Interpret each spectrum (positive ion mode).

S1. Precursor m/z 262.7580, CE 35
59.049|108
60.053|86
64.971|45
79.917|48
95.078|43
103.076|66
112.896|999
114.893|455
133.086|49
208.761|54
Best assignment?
Unknown. tR 0.6 min.

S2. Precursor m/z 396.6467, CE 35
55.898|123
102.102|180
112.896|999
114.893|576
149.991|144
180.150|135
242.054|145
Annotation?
Likely inorganic or metal-containing ion. A better scan would help confirm this. tR 0.6 min.

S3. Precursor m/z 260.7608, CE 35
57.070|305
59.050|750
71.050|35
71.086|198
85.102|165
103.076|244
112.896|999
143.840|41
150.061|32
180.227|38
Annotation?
No confident match or formula. The spectrum may be mixed. tR 0.6 min.

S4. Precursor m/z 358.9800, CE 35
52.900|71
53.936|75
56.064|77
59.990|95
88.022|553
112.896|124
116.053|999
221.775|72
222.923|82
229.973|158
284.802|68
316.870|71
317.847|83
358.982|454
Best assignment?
Probably not a sample metabolite as such: aluminium adduct ion, AlC15H8O7S+. tR 0.6 min.

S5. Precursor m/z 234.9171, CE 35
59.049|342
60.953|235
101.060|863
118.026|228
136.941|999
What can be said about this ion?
Precursor loses H3PO4 to 136.941. The spectrum may be mixed. tR 0.6 min.

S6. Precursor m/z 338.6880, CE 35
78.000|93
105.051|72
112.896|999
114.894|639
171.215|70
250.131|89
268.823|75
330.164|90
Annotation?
Likely inorganic or metal-containing ion. A better scan would help confirm this. tR 0.6 min.

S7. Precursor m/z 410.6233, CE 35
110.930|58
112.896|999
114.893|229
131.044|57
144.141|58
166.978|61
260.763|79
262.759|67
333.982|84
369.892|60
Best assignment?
Likely inorganic or metal-containing ion. A better scan would help confirm this. tR 0.6 min.

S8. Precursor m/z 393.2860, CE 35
52.937|57
52.948|58
112.896|466
150.927|52
266.723|62
376.261|999 (C21H34N3O3+ loss of NH3)
What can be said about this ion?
Tentatively CC(C)(C)C(=O)Nc1cc(NC(=O)C(C)(C)C)cc(NC(=O)C(C)(C)C)c1 (C21H33N3O3, [M+NH4]+). Class: Benzene and substituted derivatives. A better scan would help confirm this. tR 0.6 min.
Ranked candidates for C21H33N3O3 [M+NH4]+: CC(C)(C)C(=O)Nc1cc(NC(=O)C(C)(C)C)cc(NC(=O)C(C)(C)C)c1 56%; other 44%

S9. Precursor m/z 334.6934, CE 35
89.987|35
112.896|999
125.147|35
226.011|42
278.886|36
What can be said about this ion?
Likely inorganic or metal-containing ion. tR 0.6 min.

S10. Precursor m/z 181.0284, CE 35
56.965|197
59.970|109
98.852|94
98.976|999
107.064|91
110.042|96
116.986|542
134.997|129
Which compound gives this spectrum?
Likely inorganic or metal-containing ion. tR 0.6 min.

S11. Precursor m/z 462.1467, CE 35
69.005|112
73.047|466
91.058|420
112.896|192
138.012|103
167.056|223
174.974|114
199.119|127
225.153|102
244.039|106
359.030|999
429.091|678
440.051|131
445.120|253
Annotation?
Likely siloxane background ion. tR 0.6 min.

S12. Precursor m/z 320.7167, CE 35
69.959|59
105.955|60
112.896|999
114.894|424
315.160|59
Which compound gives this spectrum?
Likely inorganic or metal-containing ion. A better scan would help confirm this. tR 0.6 min.

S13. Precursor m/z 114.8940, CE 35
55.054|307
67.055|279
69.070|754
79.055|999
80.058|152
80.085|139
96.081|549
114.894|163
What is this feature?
Unknown. tR 0.6 min.

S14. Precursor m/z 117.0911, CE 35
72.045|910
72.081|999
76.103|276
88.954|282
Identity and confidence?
C6H13O2+; most likely C6H12O2 as [M+H]+. No structure assigned. Much of the strong signal is not assigned to this ion. tR 0.6 min.

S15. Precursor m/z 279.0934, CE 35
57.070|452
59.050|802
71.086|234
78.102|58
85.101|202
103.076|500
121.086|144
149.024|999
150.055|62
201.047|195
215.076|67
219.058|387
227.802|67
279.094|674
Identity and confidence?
Tentative composition C18H16OP+. The spectrum may be mixed. tR 0.6 min.

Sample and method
Organism: Vibrio cholerae
Instrument: Thermo Fusion Orbitrap
Material: bacterial cells
Strain: N16961 background
Method: hilic pos
Sample: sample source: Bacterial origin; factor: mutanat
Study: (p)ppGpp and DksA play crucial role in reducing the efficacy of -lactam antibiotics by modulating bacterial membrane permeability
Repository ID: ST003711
